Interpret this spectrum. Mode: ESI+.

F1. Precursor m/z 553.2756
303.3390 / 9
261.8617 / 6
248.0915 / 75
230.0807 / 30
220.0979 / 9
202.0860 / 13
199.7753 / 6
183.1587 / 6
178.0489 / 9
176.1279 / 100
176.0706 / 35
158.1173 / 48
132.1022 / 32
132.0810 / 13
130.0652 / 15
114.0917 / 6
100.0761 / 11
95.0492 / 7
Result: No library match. No confident formula. Fragments with one fitting formula: 132.1022 C6H14NO2+, 132.0810 C9H10N+, 130.0652 C9H8N+, 114.0917 C6H12NO+, 100.0761 C5H10NO+, 95.0492 C6H7O+. tR 2.4 min.

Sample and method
Species: Streptomyces sp.
Instrument: Q Exactive HF
Run details: method: high mass range acquisition
Study: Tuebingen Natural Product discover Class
